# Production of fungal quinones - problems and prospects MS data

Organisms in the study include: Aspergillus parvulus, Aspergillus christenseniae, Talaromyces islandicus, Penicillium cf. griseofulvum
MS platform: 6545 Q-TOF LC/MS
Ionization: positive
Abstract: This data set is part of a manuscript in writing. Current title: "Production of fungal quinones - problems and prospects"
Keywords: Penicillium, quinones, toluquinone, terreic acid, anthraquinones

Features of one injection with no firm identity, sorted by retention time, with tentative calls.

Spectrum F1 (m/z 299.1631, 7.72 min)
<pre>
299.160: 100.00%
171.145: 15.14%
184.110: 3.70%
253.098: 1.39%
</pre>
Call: Best ion formula, uncertain: C17H24NaO3+. A better scan would help confirm this.

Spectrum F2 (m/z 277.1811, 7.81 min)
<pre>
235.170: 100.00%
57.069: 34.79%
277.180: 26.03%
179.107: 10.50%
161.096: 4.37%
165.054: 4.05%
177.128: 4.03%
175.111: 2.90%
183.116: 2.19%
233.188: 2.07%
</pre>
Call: [M+H]+ of C17H24O3; a weak lead is (2,6-ditert-butyl-4-formylphenyl) acetate, CC(=O)Oc1c(C(C)(C)C)cc(C=O)cc1C(C)(C)C or something close to it. Estimated probability 0.50.
Structure candidates for C17H24O3 [M+H]+, most likely first: (2,6-ditert-butyl-4-formylphenyl) acetate, CC(=O)Oc1c(C(C)(C)C)cc(C=O)cc1C(C)(C)C, p=0.38; (2,4-ditert-butyl-6-formylphenyl) acetate, CC(=O)Oc1c(C=O)cc(C(C)(C)C)cc1C(C)(C)C, p=0.05; (3,6-ditert-butyl-2-formylphenyl) acetate, CC(=O)Oc1c(C(C)(C)C)ccc(C(C)(C)C)c1C=O, p=0.03; CC(=O)OC=C1C=C(C(C)(C)C)C(=O)C(C(C)(C)C)=C1, p=0.03; none of these, p=0.51
Annotated peaks: 277.180: precursor; 235.170: C15H23O2+ (loss of C2H2O); 179.107: C11H15O2+ (loss of C6H10O); 177.128: C12H17O+; 165.054: C9H9O3+; 161.096: C11H13O+; 57.069: C4H9+

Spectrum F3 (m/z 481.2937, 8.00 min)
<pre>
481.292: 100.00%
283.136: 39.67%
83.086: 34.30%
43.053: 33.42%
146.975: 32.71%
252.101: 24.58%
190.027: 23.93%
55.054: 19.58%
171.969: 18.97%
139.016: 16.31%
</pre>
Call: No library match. No formula scored well. Low-mass fragments fit 83.086 C6H11+, 55.054 C4H7+, 43.053 C3H7+.

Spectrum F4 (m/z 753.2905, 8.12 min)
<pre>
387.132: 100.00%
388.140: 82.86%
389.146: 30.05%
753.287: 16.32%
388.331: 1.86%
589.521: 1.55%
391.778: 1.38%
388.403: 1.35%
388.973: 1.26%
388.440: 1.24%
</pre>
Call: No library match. Formula candidates: C36H50O15P+ 0.12.

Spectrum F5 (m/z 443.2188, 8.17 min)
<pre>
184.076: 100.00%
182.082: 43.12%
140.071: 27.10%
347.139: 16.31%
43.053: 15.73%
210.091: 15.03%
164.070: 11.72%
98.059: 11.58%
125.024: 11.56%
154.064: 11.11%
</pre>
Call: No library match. No formula scored well. Low-mass fragments fit 140.071 C7H10NO2+, 125.024 C6H5O3+.

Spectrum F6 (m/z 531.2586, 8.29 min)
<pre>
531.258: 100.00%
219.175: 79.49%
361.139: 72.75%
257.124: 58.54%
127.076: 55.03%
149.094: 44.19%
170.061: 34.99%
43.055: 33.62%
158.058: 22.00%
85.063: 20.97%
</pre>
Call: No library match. No formula scored well. Low-mass fragments fit 127.076 C7H11O2+, 43.055 C3H7+.

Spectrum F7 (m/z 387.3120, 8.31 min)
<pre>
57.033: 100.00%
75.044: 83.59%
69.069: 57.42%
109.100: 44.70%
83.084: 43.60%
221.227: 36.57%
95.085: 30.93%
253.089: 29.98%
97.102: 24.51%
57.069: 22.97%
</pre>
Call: Best ion formula, uncertain: C22H43O5+. Estimated probability 0.58.
Annotated peaks: 221.227: C16H29+; 109.100: C8H13+; 95.085: C7H11+; 75.044: C3H7O2+; 69.069: C5H9+; 57.069: C4H9+; 57.033: C3H5O+

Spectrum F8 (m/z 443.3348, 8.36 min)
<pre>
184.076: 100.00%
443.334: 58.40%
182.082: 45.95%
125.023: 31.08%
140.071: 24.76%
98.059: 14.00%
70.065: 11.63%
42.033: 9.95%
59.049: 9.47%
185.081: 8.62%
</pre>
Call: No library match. No formula scored well. Low-mass fragments fit 140.071 C7H10NO2+, 70.065 C4H8N+, 59.049 C3H7O+, 42.033 C2H4N+.

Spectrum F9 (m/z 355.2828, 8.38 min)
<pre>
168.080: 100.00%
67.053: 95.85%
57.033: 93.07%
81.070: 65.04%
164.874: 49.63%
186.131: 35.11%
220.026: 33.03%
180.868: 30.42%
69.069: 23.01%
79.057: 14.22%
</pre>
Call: Best ion formula, uncertain: C21H39O4+. A better scan would help confirm this. Estimated probability 0.72.
Annotated peaks: 81.070: C6H9+; 69.069: C5H9+; 67.053: C5H7+; 57.033: C3H5O+

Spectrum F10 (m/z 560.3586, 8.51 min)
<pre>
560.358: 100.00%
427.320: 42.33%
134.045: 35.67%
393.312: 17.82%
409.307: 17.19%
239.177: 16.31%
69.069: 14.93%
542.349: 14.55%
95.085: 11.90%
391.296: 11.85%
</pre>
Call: Best ion formula, uncertain: C32H50NO7+. Estimated probability 0.55.
Annotated peaks: 560.358: precursor; 427.320: C28H43O3+; 409.307: C28H41O2+; 393.312: C28H41O+; 391.296: C28H39O+; 239.177: C18H23+; 134.045: C4H8NO4+; 95.085: C7H11+; 69.069: C5H9+

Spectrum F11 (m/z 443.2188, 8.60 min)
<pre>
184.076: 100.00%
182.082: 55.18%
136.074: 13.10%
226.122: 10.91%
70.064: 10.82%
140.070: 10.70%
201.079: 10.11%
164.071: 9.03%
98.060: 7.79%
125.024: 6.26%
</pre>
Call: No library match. No formula scored well. Low-mass fragments fit 125.024 C6H5O3+, 98.060 C5H8NO+, 70.064 C4H8N+.

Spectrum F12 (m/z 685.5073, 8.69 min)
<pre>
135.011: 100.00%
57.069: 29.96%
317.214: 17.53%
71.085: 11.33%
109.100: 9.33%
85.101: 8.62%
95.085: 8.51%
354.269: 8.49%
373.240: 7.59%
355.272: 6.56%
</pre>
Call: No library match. No formula scored well. Low-mass fragments fit 95.085 C7H11+, 85.101 C6H13+, 71.085 C5H11+, 57.069 C4H9+.

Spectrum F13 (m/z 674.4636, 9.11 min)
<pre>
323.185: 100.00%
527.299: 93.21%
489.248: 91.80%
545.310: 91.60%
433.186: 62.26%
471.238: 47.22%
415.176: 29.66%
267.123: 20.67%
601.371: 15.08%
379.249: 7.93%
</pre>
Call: [M+NH4]+ of C39H60O8, probably CC(C)(C)c1cc(CCC(=O)OCC(CO)(CO)COC(=O)CCc2cc(C(C)(C)C)c(O)c(C(C)(C)C)c2)cc(C(C)(C)C)c1O. Class: Benzene and substituted derivatives. Estimated probability 0.72.
Structure candidates for C39H60O8 [M+NH4]+, most likely first: CC(C)(C)c1cc(CCC(=O)OCC(CO)(CO)COC(=O)CCc2cc(C(C)(C)C)c(O)c(C(C)(C)C)c2)cc(C(C)(C)C)c1O, p=0.72; none of these, p=0.28
Annotated peaks: 601.371: C35H53O8+ (loss of C4H11N); 545.310: C31H45O8+; 489.248: C27H37O8+; 433.186: C23H29O8+; 323.185: C18H27O5+; 267.123: C14H19O5+

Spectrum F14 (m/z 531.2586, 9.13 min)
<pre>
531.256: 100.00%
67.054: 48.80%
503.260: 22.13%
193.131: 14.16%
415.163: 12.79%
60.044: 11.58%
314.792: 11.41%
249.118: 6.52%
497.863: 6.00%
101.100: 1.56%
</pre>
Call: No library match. No formula scored well. Precursor loses CO to 503.260. Low-mass fragments fit 67.054 C5H7+, 60.044 C2H6NO+.

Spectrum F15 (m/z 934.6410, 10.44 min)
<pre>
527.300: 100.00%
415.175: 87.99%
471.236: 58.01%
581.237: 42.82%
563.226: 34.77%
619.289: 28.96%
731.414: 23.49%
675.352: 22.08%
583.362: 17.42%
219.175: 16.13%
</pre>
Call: [M+NH4]+ of C56H84O10; best candidate, uncertain: CC(C)(C)c1cc(CCC(=O)OCC(CO)(COC(=O)CCc2cc(C(C)(C)C)c(O)c(C(C)(C)C)c2)COC(=O)CCc2cc(C(C)(C)C)c(O)c(C(C)(C)C)c2)cc(C(C)(C)C)c1O. Estimated probability 0.69.
Structure candidates for C56H84O10 [M+NH4]+, most likely first: CC(C)(C)c1cc(CCC(=O)OCC(CO)(COC(=O)CCc2cc(C(C)(C)C)c(O)c(C(C)(C)C)c2)COC(=O)CCc2cc(C(C)(C)C)c(O)c(C(C)(C)C)c2)cc(C(C)(C)C)c1O, p=0.69; none of these, p=0.31
Annotated peaks: 583.362: C35H51O7+; 581.237: C32H37O10+; 527.300: C31H43O7+; 471.236: C27H35O7+; 415.175: C23H27O7+

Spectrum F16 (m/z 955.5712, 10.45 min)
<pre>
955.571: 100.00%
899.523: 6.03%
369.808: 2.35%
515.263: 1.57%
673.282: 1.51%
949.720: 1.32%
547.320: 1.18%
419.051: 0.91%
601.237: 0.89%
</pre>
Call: Best ion formula, uncertain: C56H84KO10+. Another ion of the same compound would help confirm this.

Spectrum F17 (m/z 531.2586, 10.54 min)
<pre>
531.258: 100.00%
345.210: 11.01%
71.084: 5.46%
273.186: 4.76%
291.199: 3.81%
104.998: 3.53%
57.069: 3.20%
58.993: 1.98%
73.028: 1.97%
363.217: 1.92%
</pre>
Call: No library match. No formula scored well. Low-mass fragments fit 73.028 C3H5O2+, 71.084 C5H11+, 57.069 C4H9+.

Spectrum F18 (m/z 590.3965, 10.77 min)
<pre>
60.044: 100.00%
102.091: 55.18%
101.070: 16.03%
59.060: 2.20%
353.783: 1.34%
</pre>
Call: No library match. No formula scored well. Low-mass fragments fit 101.070 C4H9N2O+, 60.044 C2H6NO+.

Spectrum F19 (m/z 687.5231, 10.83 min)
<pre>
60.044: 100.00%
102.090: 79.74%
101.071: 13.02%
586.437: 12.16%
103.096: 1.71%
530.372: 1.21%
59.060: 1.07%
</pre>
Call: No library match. No formula scored well. Low-mass fragments fit 101.071 C4H9N2O+, 60.044 C2H6NO+.

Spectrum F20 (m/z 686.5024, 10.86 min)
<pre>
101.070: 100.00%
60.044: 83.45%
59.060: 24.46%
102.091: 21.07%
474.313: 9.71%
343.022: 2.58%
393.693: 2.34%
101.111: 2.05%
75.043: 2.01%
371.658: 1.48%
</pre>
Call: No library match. No formula scored well. Low-mass fragments fit 101.070 C4H9N2O+, 60.044 C2H6NO+, 59.060 C2H7N2+.

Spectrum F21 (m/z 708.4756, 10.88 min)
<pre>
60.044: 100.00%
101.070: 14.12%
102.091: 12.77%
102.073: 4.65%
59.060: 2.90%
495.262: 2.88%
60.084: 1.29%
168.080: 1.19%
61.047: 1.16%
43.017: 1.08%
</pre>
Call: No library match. No formula scored well. Low-mass fragments fit 101.070 C4H9N2O+, 60.044 C2H6NO+.

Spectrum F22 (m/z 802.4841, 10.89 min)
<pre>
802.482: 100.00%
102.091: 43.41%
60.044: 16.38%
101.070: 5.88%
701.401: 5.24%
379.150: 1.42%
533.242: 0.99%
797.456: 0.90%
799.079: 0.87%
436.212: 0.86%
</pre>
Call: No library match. No formula scored well. Low-mass fragments fit 101.070 C4H9N2O+, 60.044 C2H6NO+.

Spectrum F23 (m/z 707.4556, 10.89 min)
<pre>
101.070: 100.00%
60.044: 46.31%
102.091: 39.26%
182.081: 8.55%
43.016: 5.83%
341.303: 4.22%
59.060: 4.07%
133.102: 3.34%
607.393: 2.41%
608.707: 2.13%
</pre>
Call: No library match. No formula scored well. Low-mass fragments fit 101.070 C4H9N2O+, 60.044 C2H6NO+.

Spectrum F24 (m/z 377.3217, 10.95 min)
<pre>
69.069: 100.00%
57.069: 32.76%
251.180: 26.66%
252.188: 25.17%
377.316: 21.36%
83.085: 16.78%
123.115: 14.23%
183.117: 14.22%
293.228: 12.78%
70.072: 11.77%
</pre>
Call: C28H41+; most likely C28H44O2 as [M+H-2H2O]+. No structure assigned. Class: Steroids and steroid derivatives. Estimated probability 0.79.
Structure candidates for C28H44O2 [M+H-2H2O]+, most likely first: 5,6-Epoxyergosterol, CC(C)C(C)C=CC(C)C1CCC2C3=CC4OC45CC(O)CCC5(C)C3CCC21C, p=0.14; CC(C)C(C)C=CC(C)C1CCC2C3=CCC4(O)CC(O)CCC4(C)C3=CCC21C (in silico), p=0.04; CC(C)C(C)C=CC(C)C1CCC2C3=CC(O)C4=CC(O)CCC4(C)C3CCC21C (in silico), p=0.04; none of these, p=0.78
Annotated peaks: 377.316: precursor; 252.188: C19H24+•; 251.180: C19H23+; 183.117: C14H15+; 83.085: C6H11+; 69.069: C5H9+; 57.069: C4H9+

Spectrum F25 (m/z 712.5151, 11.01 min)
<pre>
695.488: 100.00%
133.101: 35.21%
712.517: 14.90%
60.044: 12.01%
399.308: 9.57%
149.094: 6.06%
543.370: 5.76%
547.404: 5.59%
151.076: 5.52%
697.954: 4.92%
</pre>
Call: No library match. No formula scored well. Low-mass fragments fit 151.076 C9H11O2+, 133.101 C10H13+, 60.044 C2H6NO+.

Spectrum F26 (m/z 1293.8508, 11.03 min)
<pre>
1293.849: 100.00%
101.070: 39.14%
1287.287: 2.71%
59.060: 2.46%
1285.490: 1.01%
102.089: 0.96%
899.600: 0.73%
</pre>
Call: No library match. No formula scored well. Low-mass fragments fit 101.070 C4H9N2O+, 59.060 C2H7N2+.

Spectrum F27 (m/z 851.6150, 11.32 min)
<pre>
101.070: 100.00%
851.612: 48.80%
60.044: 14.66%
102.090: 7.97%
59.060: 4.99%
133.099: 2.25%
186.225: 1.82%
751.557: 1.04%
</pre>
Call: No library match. No formula scored well. Low-mass fragments fit 101.070 C4H9N2O+, 60.044 C2H6NO+.

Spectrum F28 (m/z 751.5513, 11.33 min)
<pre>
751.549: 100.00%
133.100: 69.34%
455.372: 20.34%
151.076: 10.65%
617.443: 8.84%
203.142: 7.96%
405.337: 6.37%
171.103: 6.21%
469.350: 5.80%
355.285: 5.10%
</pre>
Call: Best ion formula, uncertain: C47H75O7+. Another ion of the same compound would help confirm this. Estimated probability 0.75.
Annotated peaks: 751.549: precursor; 617.443: C37H61O7+; 469.350: C27H49O6+; 455.372: C27H51O5+; 405.337: C26H45O3+; 203.142: C14H19O+; 133.100: C10H13+

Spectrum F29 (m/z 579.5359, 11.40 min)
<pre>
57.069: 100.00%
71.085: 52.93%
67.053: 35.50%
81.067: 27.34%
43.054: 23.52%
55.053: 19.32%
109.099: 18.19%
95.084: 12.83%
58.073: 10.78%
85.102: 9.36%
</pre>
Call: Best ion formula, uncertain: C37H71O4+. Estimated probability 0.51.
Annotated peaks: 85.102: C6H13+; 71.085: C5H11+; 67.053: C5H7+; 57.069: C4H9+; 55.053: C4H7+; 43.054: C3H7+

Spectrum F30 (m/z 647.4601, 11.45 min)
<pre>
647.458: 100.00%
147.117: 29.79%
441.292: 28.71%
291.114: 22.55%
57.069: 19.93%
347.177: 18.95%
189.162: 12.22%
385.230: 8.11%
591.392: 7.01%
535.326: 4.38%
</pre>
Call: [M+H]+ of C42H63O3P; best candidate, uncertain: Irgafos 168, CC(C)(C)c1ccc(OP(Oc2ccc(C(C)(C)C)cc2C(C)(C)C)Oc2ccc(C(C)(C)C)cc2C(C)(C)C)c(C(C)(C)C)c1. Class: Benzene and substituted derivatives. Estimated probability 0.59.
Structure candidates for C42H63O3P [M+H]+, most likely first: Irgafos 168, CC(C)(C)c1ccc(OP(Oc2ccc(C(C)(C)C)cc2C(C)(C)C)Oc2ccc(C(C)(C)C)cc2C(C)(C)C)c(C(C)(C)C)c1, p=0.59; tris(3,5-ditert-butylphenyl) phosphite, CC(C)(C)c1cc(OP(Oc2cc(C(C)(C)C)cc(C(C)(C)C)c2)Oc2cc(C(C)(C)C)cc(C(C)(C)C)c2)cc(C(C)(C)C)c1, p=0.04; none of these, p=0.37
Annotated peaks: 647.458: precursor; 591.392: C38H56O3P+ (loss of C4H8); 291.114: C16H20O3P+; 189.162: C14H21+; 147.117: C11H15+; 57.069: C4H9+

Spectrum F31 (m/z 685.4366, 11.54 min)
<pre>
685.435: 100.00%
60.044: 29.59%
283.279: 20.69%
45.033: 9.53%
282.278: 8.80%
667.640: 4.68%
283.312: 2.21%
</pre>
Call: Composition C42H63NaO4P+; not identified further. Another ion of the same compound would help confirm this.

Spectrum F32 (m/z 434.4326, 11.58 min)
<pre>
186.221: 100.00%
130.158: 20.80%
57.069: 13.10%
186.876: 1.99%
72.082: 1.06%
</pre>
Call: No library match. No formula scored well. Low-mass fragments fit 130.158 C8H20N+, 57.069 C4H9+.

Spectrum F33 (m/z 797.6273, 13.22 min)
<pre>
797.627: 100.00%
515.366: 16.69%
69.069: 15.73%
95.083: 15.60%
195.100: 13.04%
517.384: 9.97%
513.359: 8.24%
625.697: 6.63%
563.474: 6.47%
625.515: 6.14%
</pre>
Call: Best ion formula, uncertain: C48H86NaO7+.
Annotated peaks: 797.627: precursor; 563.474: C37H64NaO2+; 515.366: C30H52NaO5+; 195.100: C11H15O3+

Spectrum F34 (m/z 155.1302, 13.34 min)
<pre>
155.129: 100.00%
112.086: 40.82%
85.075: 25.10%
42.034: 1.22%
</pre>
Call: [M+H]+ of C7H14N4; a weak lead is 1,3,6,8-tetrazatricyclo[4.3.1.13,8]undecane, C1CN2CN3CN1CN(C2)C3 or something close to it. Estimated probability 0.50.
Structure candidates, most likely first: 1,3,6,8-tetrazatricyclo[4.3.1.13,8]undecane, C1CN2CN3CN1CN(C2)C3 as [M+H]+, p=0.39; 2-methyl-1,3,5,7-tetrazatricyclo[3.3.1.13,7]decane, CC1N2CN3CN(C2)CN1C3 as [M+H]+, p=0.08; 1-methyl-3,5,7-triaza-1-azoniatricyclo[3.3.1.13,7]decane, C[N+]12CN3CN(CN(C3)C1)C2 as [M]+, p=0.05; none of these, p=0.48
Annotated peaks: 155.129: precursor; 112.086: C5H10N3+ (loss of C2H5N); 85.075: C4H9N2+ (loss of C3H6N2)
